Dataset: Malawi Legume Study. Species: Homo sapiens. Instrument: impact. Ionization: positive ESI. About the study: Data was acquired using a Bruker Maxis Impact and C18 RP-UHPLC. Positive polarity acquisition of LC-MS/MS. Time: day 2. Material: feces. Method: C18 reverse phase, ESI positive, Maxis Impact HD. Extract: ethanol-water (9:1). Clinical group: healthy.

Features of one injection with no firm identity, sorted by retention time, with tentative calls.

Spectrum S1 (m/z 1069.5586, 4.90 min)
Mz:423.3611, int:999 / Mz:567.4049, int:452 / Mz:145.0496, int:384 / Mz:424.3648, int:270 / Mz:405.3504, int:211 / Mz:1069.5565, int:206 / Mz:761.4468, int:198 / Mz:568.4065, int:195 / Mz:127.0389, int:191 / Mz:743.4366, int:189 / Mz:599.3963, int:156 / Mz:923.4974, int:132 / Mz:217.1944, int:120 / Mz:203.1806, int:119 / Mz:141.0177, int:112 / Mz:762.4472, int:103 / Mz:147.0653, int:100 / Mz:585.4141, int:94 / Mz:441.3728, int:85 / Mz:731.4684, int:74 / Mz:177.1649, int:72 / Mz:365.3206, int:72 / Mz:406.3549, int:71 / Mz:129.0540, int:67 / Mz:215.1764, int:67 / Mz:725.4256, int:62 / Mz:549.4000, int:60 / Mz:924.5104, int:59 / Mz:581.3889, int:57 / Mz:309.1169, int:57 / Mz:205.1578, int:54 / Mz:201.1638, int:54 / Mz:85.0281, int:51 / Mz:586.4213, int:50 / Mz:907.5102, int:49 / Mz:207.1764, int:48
[M+H]+ of C54H84O21; a weak lead is Soyasaponin bg, CC1=C(O)C(=O)CC(OC2CC(C)(C)CC3C4=CCC5C6(C)CCC(OC7OC(C(=O)O)C(O)C(O)C7OC7OC(CO)C(O)C(O)C7OC7OC(C)C(O)C(O)C7O)C(C)(CO)C6CCC5(C)C4(C)CCC23C)O1 or something close to it. Confidence 0.69.
Peak assignments: m/z 85.0281 C4H5O2+; m/z 127.0389 C6H7O3+; m/z 129.0540 C6H9O3+; m/z 141.0177 C6H5O4+; m/z 145.0496 C6H9O4+; m/z 147.0653 C6H11O4+; m/z 201.1638 C15H21+; m/z 203.1806 C15H23+; m/z 205.1578 C14H21O+; m/z 217.1944 C16H25+; m/z 309.1169 C12H21O9+; m/z 365.3206 C27H41+; m/z 405.3504 C30H45+; m/z 423.3611 C30H47O+; m/z 441.3728 C30H49O2+; m/z 599.3963 C36H55O7+; m/z 725.4256 C42H61O10+; m/z 743.4366 C42H63O11+; m/z 761.4468 C42H65O12+; m/z 923.4974 C48H75O17+; m/z 1069.5565 precursor
Chance of each structure for C54H84O21 [M+H]+: 69% Soyasaponin bg, CC1=C(O)C(=O)CC(OC2CC(C)(C)CC3C4=CCC5C6(C)CCC(OC7OC(C(=O)O)C(O)C(O)C7OC7OC(CO)C(O)C(O)C7OC7OC(C)C(O)C(O)C7O)C(C)(CO)C6CCC5(C)C4(C)CCC23C)O1; 31% not listed

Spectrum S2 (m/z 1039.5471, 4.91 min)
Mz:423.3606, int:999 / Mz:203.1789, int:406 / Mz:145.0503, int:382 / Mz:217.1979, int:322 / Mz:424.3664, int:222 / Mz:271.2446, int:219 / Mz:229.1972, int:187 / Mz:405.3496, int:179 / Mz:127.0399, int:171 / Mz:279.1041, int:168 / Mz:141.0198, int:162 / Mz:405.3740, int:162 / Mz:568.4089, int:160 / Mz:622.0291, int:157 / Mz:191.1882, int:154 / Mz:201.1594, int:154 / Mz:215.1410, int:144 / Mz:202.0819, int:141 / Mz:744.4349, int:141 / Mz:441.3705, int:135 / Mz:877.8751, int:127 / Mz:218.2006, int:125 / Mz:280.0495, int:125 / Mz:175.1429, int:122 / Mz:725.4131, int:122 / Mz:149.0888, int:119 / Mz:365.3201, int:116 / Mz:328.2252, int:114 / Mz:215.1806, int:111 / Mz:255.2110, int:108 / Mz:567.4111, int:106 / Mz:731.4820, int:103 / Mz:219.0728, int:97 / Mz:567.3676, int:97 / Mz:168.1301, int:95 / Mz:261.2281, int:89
[M+H]+ of C53H82O20; a weak lead is 3-Rha(1-2)Ara(1-2)GluA-22-DDMP Soyasaponenol B (NMR), CC1=C(O)C(=O)CC(OC2CC(C)(C)CC3C4=CCC5C6(C)CCC(OC7OC(C(=O)O)C(O)C(O)C7OC7OCC(O)C(O)C7OC7OC(C)C(O)C(O)C7O)C(C)(CO)C6CCC5(C)C4(C)CCC23C)O1 or something close to it. This scan alone may not settle the call. Confidence 0.55.
Peak assignments: m/z 127.0399 C6H7O3+; m/z 145.0503 C6H9O4+; m/z 203.1789 C15H23+; m/z 215.1806 C16H23+; m/z 255.2110 C19H27+; m/z 365.3201 C27H41+; m/z 405.3496 C30H45+; m/z 405.3740 C27H49O2+; m/z 423.3606 C30H47O+; m/z 441.3705 C30H49O2+; m/z 731.4820 C35H71O15+
Chance of each structure for C53H82O20 [M+H]+: 30% 3-Rha(1-2)Ara(1-2)GluA-22-DDMP Soyasaponenol B (NMR), CC1=C(O)C(=O)CC(OC2CC(C)(C)CC3C4=CCC5C6(C)CCC(OC7OC(C(=O)O)C(O)C(O)C7OC7OCC(O)C(O)C7OC7OC(C)C(O)C(O)C7O)C(C)(CO)C6CCC5(C)C4(C)CCC23C)O1; 70% not listed

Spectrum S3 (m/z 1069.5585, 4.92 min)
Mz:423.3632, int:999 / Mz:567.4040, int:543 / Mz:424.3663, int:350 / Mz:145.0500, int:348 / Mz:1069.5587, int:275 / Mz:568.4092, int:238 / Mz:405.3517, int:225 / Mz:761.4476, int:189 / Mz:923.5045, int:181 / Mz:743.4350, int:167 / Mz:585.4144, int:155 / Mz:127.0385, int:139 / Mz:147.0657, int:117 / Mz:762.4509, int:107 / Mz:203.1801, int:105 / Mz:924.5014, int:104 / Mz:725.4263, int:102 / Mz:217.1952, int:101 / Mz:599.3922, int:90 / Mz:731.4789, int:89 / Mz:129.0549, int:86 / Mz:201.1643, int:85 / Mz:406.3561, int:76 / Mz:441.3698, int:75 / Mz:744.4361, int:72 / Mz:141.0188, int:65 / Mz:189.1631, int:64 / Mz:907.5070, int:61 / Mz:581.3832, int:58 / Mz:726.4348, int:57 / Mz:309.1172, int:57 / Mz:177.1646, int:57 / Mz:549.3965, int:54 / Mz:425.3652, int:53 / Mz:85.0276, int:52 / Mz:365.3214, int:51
[M+H]+ of C54H84O21; a weak lead is Soyasaponin bg, CC1=C(O)C(=O)CC(OC2CC(C)(C)CC3C4=CCC5C6(C)CCC(OC7OC(C(=O)O)C(O)C(O)C7OC7OC(CO)C(O)C(O)C7OC7OC(C)C(O)C(O)C7O)C(C)(CO)C6CCC5(C)C4(C)CCC23C)O1 or something close to it. Confidence 0.69.
Peak assignments: m/z 85.0276 C4H5O2+; m/z 127.0385 C6H7O3+; m/z 129.0549 C6H9O3+; m/z 141.0188 C6H5O4+; m/z 145.0500 C6H9O4+; m/z 147.0657 C6H11O4+; m/z 177.1646 C13H21+; m/z 189.1631 C14H21+; m/z 201.1643 C15H21+; m/z 203.1801 C15H23+; m/z 217.1952 C16H25+; m/z 309.1172 C12H21O9+; m/z 365.3214 C27H41+; m/z 405.3517 C30H45+; m/z 423.3632 C30H47O+; m/z 599.3922 C36H55O7+; m/z 725.4263 C42H61O10+; m/z 731.4789 C35H71O15+; m/z 743.4350 C42H63O11+; m/z 761.4476 C42H65O12+; m/z 907.5070 C48H75O16+; m/z 923.5045 C48H75O17+; m/z 1069.5587 precursor
Chance of each structure for C54H84O21 [M+H]+: 69% Soyasaponin bg, CC1=C(O)C(=O)CC(OC2CC(C)(C)CC3C4=CCC5C6(C)CCC(OC7OC(C(=O)O)C(O)C(O)C7OC7OC(CO)C(O)C(O)C7OC7OC(C)C(O)C(O)C7O)C(C)(CO)C6CCC5(C)C4(C)CCC23C)O1; 31% not listed

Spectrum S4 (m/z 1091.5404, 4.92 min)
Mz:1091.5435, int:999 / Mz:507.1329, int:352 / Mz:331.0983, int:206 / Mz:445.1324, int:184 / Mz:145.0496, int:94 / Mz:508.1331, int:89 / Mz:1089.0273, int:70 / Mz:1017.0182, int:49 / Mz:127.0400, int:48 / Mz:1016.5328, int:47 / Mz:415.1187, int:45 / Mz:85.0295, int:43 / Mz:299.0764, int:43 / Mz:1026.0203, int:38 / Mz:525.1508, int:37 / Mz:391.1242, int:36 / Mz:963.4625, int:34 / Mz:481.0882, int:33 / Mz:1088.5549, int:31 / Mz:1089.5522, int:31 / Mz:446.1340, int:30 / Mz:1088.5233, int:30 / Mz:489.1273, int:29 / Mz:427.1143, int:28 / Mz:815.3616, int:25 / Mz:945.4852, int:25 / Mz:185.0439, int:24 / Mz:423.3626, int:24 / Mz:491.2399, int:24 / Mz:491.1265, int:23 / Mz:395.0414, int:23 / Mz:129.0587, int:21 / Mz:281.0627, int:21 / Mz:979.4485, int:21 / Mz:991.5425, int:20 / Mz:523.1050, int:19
[M+Na]+ of C54H84O21; probably Soyasaponin bg, CC1=C(O)C(=O)CC(OC2CC(C)(C)CC3C4=CCC5C6(C)CCC(OC7OC(C(=O)O)C(O)C(O)C7OC7OC(CO)C(O)C(O)C7OC7OC(C)C(O)C(O)C7O)C(C)(CO)C6CCC5(C)C4(C)CCC23C)O1 or a near isomer. Class: Prenol lipids. Confidence 0.82.
Peak assignments: m/z 145.0496 C6H9O4+; m/z 185.0439 C8H9O5+; m/z 281.0627 C11H14NaO7+; m/z 299.0764 C13H15O8+; m/z 391.1242 C16H23O11+; m/z 415.1187 C25H19O6+; m/z 423.3626 C30H47O+; m/z 491.2399 C28H36NaO6+; m/z 963.4625 C49H71O19+; m/z 1091.5435 precursor
Chance of each structure for C54H84O21 [M+Na]+: 82% Soyasaponin bg, CC1=C(O)C(=O)CC(OC2CC(C)(C)CC3C4=CCC5C6(C)CCC(OC7OC(C(=O)O)C(O)C(O)C7OC7OC(CO)C(O)C(O)C7OC7OC(C)C(O)C(O)C7O)C(C)(CO)C6CCC5(C)C4(C)CCC23C)O1; 18% not listed

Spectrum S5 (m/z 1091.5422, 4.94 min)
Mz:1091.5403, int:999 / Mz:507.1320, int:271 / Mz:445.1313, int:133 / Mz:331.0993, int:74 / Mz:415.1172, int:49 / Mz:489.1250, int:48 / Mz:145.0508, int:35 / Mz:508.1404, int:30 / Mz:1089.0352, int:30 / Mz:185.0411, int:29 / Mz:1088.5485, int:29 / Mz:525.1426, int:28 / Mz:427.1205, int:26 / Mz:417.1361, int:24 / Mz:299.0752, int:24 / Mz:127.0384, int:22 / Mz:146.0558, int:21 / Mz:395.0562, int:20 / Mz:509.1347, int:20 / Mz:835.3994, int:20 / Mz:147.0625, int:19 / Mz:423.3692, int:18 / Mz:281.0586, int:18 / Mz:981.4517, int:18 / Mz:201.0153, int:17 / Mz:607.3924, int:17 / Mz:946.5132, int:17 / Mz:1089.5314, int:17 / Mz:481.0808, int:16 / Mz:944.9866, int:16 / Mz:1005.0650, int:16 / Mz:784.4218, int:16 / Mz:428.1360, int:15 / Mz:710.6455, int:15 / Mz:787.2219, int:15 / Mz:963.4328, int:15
[M+Na]+ of C54H84O21; probably Soyasaponin bg, CC1=C(O)C(=O)CC(OC2CC(C)(C)CC3C4=CCC5C6(C)CCC(OC7OC(C(=O)O)C(O)C(O)C7OC7OC(CO)C(O)C(O)C7OC7OC(C)C(O)C(O)C7O)C(C)(CO)C6CCC5(C)C4(C)CCC23C)O1 or a near isomer. Class: Prenol lipids. Confidence 0.82.
Peak assignments: m/z 127.0384 C6H7O3+; m/z 185.0411 C6H10NaO5+; m/z 201.0153 C9H6NaO4+; m/z 331.0993 C12H20NaO9+; m/z 417.1361 C16H26NaO11+; m/z 427.1205 C17H24NaO11+; m/z 445.1313 C17H26NaO12+; m/z 835.3994 C39H63O19+; m/z 1091.5403 precursor
Chance of each structure for C54H84O21 [M+Na]+: 82% Soyasaponin bg, CC1=C(O)C(=O)CC(OC2CC(C)(C)CC3C4=CCC5C6(C)CCC(OC7OC(C(=O)O)C(O)C(O)C7OC7OC(CO)C(O)C(O)C7OC7OC(C)C(O)C(O)C7O)C(C)(CO)C6CCC5(C)C4(C)CCC23C)O1; 18% not listed

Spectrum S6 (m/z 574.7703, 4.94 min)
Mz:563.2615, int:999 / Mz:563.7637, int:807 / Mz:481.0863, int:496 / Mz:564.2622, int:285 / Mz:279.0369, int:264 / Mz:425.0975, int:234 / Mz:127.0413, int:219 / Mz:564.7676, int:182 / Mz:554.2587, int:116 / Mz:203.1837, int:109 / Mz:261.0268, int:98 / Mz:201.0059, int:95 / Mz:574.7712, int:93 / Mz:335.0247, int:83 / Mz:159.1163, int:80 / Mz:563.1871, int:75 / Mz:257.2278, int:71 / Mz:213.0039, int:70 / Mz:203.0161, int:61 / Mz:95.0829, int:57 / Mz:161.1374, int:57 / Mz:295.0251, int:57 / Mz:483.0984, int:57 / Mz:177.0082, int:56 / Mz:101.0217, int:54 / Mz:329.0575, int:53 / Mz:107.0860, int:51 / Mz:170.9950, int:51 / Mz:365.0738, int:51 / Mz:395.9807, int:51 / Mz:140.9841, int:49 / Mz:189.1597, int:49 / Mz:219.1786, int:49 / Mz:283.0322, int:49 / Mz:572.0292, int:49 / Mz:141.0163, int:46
By mass alone: 159.1163 C12H15+, 107.0860 C8H11+. Formula: undetermined. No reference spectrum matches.

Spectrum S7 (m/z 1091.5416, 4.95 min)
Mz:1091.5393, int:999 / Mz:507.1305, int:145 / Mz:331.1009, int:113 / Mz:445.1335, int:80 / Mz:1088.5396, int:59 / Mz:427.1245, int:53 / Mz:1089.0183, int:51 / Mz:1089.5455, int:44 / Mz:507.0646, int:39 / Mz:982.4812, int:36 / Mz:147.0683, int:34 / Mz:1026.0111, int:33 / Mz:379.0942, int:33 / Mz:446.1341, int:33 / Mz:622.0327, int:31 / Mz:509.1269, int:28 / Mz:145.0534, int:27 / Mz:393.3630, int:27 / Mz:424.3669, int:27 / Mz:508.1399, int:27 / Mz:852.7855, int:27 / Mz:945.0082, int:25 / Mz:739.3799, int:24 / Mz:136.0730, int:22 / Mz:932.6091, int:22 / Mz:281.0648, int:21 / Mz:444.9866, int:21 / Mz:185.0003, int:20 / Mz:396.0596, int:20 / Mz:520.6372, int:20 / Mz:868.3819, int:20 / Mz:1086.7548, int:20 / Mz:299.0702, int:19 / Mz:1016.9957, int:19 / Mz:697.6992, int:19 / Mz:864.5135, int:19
[M+Na]+ of C54H84O21; probably Soyasaponin bg, CC1=C(O)C(=O)CC(OC2CC(C)(C)CC3C4=CCC5C6(C)CCC(OC7OC(C(=O)O)C(O)C(O)C7OC7OC(CO)C(O)C(O)C7OC7OC(C)C(O)C(O)C7O)C(C)(CO)C6CCC5(C)C4(C)CCC23C)O1 or a near isomer. Class: Prenol lipids. Confidence 0.82.
Peak assignments: m/z 299.0702 C20H11O3+; m/z 424.3669 C28H49NaO+•; m/z 427.1245 C19H23O11+; m/z 982.4812 C49H74O20+•; m/z 1091.5393 precursor
Chance of each structure for C54H84O21 [M+Na]+: 82% Soyasaponin bg, CC1=C(O)C(=O)CC(OC2CC(C)(C)CC3C4=CCC5C6(C)CCC(OC7OC(C(=O)O)C(O)C(O)C7OC7OC(CO)C(O)C(O)C7OC7OC(C)C(O)C(O)C7O)C(C)(CO)C6CCC5(C)C4(C)CCC23C)O1; 18% not listed

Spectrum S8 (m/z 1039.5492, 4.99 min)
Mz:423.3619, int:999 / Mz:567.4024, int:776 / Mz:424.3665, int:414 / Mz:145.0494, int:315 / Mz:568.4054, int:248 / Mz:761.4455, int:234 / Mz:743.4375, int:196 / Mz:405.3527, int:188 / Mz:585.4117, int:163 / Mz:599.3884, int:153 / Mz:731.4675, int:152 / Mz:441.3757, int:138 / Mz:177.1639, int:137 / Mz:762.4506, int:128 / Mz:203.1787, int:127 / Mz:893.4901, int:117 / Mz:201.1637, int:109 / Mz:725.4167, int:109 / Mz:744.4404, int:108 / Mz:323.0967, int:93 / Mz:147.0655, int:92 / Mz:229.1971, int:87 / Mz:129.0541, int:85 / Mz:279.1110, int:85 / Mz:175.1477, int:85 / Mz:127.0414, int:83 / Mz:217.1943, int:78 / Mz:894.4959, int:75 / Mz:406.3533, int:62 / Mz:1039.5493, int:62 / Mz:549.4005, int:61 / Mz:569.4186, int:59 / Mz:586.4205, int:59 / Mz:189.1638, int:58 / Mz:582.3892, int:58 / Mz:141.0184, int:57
[M+H]+ of C53H82O20; probably 3-Rha(1-2)Ara(1-2)GluA-22-DDMP Soyasaponenol B (NMR), CC1=C(O)C(=O)CC(OC2CC(C)(C)CC3C4=CCC5C6(C)CCC(OC7OC(C(=O)O)C(O)C(O)C7OC7OCC(O)C(O)C7OC7OC(C)C(O)C(O)C7O)C(C)(CO)C6CCC5(C)C4(C)CCC23C)O1 or a near isomer. Class: Organooxygen compounds. Confidence 0.81.
Peak assignments: m/z 129.0541 C6H9O3+; m/z 141.0184 C6H5O4+; m/z 145.0494 C6H9O4+; m/z 147.0655 C6H11O4+; m/z 175.1477 C13H19+; m/z 177.1639 C13H21+; m/z 189.1638 C14H21+; m/z 201.1637 C15H21+; m/z 203.1787 C15H23+; m/z 217.1943 C16H25+; m/z 323.0967 C12H19O10+; m/z 405.3527 C30H45+; m/z 423.3619 C30H47O+; m/z 725.4167 C31H65O18+; m/z 743.4375 C42H63O11+; m/z 761.4455 C42H65O12+; m/z 893.4901 C47H73O16+; m/z 1039.5493 precursor
Chance of each structure for C53H82O20 [M+H]+: 81% 3-Rha(1-2)Ara(1-2)GluA-22-DDMP Soyasaponenol B (NMR), CC1=C(O)C(=O)CC(OC2CC(C)(C)CC3C4=CCC5C6(C)CCC(OC7OC(C(=O)O)C(O)C(O)C7OC7OCC(O)C(O)C7OC7OC(C)C(O)C(O)C7O)C(C)(CO)C6CCC5(C)C4(C)CCC23C)O1; 19% not listed

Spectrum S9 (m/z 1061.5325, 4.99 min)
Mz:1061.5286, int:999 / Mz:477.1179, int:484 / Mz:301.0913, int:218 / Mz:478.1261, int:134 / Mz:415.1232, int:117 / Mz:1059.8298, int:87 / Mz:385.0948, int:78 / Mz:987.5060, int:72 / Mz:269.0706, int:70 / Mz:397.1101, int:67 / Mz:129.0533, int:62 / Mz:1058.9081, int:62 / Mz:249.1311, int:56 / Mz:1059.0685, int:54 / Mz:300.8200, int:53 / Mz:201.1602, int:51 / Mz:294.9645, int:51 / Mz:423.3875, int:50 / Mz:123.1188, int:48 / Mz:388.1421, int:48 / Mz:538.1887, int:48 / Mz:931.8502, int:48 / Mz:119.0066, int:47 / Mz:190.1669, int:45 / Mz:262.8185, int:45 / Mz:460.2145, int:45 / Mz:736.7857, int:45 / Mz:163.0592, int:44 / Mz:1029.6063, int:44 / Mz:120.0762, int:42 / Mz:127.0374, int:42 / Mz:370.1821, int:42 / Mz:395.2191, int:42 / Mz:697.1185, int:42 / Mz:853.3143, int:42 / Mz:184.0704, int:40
Best ion formula, uncertain: C53H82NaO20+. This scan alone may not settle the call. Confidence 0.86.
Peak assignments: m/z 127.0374 C4H8NaO3+; m/z 163.0592 C6H11O5+; m/z 301.0913 C13H17O8+; m/z 385.0948 C11H22NaO13+; m/z 395.2191 C23H32NaO4+; m/z 397.1101 C16H22NaO10+; m/z 1061.5286 precursor
Chance of each structure for C53H82O20 [M+Na]+: 18% 3-Rha(1-2)Ara(1-2)GluA-22-DDMP Soyasaponenol B (NMR), CC1=C(O)C(=O)CC(OC2CC(C)(C)CC3C4=CCC5C6(C)CCC(OC7OC(C(=O)O)C(O)C(O)C7OC7OCC(O)C(O)C7OC7OC(C)C(O)C(O)C7O)C(C)(CO)C6CCC5(C)C4(C)CCC23C)O1; 82% not listed

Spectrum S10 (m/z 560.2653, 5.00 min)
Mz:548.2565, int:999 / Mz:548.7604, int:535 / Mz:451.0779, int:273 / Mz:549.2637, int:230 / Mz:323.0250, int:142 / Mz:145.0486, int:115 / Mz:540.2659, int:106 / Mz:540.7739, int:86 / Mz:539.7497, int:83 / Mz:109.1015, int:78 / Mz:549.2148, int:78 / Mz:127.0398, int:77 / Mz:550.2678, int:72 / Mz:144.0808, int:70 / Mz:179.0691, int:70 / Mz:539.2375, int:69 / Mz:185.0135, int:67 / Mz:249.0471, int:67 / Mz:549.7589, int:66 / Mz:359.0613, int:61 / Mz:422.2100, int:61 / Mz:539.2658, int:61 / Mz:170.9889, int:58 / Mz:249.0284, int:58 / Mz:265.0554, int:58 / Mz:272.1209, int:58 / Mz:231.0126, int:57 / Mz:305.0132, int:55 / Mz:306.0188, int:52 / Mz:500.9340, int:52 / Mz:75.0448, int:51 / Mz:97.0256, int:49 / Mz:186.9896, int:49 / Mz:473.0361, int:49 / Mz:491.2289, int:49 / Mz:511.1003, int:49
By mass alone: 144.0808 C10H10N+, 127.0398 C6H7O3+, 109.1015 C8H13+, 75.0448 C3H7O2+. Formula: undetermined. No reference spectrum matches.

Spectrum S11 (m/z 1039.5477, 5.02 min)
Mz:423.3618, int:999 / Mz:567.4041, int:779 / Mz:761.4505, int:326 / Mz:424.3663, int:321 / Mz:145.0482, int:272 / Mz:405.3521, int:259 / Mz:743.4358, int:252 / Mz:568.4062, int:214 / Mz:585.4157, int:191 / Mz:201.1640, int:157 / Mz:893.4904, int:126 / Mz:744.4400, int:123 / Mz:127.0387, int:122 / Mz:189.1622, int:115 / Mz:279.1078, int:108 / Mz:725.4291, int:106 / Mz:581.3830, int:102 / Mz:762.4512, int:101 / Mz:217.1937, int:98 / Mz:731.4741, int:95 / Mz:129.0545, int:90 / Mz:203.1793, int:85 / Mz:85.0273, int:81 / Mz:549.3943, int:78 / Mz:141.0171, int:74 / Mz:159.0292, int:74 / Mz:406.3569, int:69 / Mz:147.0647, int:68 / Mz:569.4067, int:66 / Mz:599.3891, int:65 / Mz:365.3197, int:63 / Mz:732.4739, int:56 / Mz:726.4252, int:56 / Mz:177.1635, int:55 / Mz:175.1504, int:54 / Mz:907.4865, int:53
[M+H]+ of C53H82O20; probably 3-Rha(1-2)Ara(1-2)GluA-22-DDMP Soyasaponenol B (NMR), CC1=C(O)C(=O)CC(OC2CC(C)(C)CC3C4=CCC5C6(C)CCC(OC7OC(C(=O)O)C(O)C(O)C7OC7OCC(O)C(O)C7OC7OC(C)C(O)C(O)C7O)C(C)(CO)C6CCC5(C)C4(C)CCC23C)O1 or a near isomer. Class: Organooxygen compounds. Confidence 0.81.
Peak assignments: m/z 127.0387 C6H7O3+; m/z 129.0545 C6H9O3+; m/z 147.0647 C6H11O4+; m/z 159.0292 C6H7O5+; m/z 177.1635 C13H21+; m/z 201.1640 C15H21+; m/z 203.1793 C15H23+; m/z 279.1078 C11H19O8+; m/z 365.3197 C27H41+; m/z 405.3521 C30H45+; m/z 423.3618 C30H47O+; m/z 581.3830 C36H53O6+; m/z 585.4157 C36H57O6+; m/z 731.4741 C42H67O10+; m/z 743.4358 C42H63O11+; m/z 893.4904 C47H73O16+
Chance of each structure for C53H82O20 [M+H]+: 81% 3-Rha(1-2)Ara(1-2)GluA-22-DDMP Soyasaponenol B (NMR), CC1=C(O)C(=O)CC(OC2CC(C)(C)CC3C4=CCC5C6(C)CCC(OC7OC(C(=O)O)C(O)C(O)C7OC7OCC(O)C(O)C7OC7OC(C)C(O)C(O)C7O)C(C)(CO)C6CCC5(C)C4(C)CCC23C)O1; 19% not listed

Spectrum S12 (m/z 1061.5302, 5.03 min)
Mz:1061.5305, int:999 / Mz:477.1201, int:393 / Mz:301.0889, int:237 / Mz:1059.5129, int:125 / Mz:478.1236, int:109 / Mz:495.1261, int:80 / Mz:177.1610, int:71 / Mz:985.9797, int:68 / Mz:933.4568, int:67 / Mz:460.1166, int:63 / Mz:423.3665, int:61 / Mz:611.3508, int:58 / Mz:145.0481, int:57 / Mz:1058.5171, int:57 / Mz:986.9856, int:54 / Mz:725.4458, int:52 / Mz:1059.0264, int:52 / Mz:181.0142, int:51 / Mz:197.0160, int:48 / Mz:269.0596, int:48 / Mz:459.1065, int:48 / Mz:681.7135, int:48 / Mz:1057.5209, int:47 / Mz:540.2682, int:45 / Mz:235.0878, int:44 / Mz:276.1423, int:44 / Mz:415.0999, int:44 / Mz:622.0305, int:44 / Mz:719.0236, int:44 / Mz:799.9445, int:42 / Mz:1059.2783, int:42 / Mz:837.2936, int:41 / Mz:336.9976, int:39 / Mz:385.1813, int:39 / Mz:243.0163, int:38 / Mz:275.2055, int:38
Best ion formula, uncertain: C53H82NaO20+. Confidence 0.88.
Peak assignments: m/z 145.0481 C4H10NaO4+; m/z 181.0142 C8H5O5+; m/z 301.0889 C11H18NaO8+; m/z 415.0999 C19H20NaO9+; m/z 1061.5305 precursor
Chance of each structure for C53H82O20 [M+Na]+: 23% 3-Rha(1-2)Ara(1-2)GluA-22-DDMP Soyasaponenol B (NMR), CC1=C(O)C(=O)CC(OC2CC(C)(C)CC3C4=CCC5C6(C)CCC(OC7OC(C(=O)O)C(O)C(O)C7OC7OCC(O)C(O)C7OC7OC(C)C(O)C(O)C7O)C(C)(CO)C6CCC5(C)C4(C)CCC23C)O1; 77% not listed

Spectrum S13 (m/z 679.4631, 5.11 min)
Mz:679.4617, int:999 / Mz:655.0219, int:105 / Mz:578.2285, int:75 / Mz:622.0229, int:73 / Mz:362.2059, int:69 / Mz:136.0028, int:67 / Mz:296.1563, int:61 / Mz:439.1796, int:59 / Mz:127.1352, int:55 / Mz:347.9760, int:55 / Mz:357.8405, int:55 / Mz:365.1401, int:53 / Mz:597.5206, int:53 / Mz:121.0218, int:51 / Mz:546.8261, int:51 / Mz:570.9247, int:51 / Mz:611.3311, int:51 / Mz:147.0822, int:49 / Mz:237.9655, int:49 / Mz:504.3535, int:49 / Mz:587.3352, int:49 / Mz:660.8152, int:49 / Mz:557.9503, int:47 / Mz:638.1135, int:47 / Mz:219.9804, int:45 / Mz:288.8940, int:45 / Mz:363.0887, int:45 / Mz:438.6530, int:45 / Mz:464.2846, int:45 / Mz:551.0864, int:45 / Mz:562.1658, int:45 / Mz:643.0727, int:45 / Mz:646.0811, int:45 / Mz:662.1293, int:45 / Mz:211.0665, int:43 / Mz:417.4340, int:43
Best ion formula, uncertain: C33H68NaO12+. This ion alone may not settle the call.

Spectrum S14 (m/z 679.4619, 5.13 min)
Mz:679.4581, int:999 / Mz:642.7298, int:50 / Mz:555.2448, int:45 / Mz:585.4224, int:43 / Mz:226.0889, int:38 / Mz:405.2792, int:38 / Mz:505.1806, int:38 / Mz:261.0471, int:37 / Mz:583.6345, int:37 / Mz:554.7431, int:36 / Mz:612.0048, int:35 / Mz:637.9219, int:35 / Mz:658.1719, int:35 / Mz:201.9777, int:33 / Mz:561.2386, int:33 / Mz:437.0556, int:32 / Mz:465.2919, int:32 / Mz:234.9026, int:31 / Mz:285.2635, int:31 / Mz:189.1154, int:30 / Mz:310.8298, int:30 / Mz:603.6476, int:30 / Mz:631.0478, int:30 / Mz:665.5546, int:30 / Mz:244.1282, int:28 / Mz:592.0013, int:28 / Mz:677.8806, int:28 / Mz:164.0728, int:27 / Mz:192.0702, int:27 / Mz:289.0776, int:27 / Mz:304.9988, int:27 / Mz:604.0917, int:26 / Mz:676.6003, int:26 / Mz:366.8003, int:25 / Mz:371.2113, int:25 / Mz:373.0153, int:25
Best ion formula, uncertain: C33H68NaO12+. This ion alone may not settle the call.

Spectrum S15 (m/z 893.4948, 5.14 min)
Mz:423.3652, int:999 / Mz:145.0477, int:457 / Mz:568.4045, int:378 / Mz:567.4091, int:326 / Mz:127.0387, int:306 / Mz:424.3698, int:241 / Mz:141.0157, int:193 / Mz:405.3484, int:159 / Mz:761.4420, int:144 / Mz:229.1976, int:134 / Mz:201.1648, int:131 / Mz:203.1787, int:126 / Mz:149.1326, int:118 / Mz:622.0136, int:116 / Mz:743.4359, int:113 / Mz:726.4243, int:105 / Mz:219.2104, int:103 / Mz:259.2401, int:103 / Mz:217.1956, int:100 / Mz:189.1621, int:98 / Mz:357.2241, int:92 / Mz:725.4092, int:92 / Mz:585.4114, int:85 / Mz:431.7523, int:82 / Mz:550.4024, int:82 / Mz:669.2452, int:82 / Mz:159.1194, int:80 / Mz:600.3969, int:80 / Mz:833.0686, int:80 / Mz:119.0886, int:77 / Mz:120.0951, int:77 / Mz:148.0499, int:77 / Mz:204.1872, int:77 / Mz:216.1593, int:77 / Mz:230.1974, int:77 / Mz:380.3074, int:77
Best ion formula, uncertain: C47H73O16+. This scan alone may not settle the call.

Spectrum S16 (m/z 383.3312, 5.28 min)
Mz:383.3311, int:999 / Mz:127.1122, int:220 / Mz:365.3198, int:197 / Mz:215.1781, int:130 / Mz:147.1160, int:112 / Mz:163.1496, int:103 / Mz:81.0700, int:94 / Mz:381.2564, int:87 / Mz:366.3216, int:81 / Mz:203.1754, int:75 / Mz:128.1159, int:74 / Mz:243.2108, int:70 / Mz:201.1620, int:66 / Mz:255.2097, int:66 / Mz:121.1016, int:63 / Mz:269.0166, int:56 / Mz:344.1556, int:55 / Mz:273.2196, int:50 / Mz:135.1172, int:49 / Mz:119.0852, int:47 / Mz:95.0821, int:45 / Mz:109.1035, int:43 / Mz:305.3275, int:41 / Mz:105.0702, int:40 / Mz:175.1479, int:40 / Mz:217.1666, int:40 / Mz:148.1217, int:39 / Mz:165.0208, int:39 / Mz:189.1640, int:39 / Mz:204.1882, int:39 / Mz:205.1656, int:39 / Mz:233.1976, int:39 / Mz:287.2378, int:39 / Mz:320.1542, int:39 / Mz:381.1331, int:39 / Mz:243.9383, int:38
Ion formula C27H43O+; adduct and structure open.
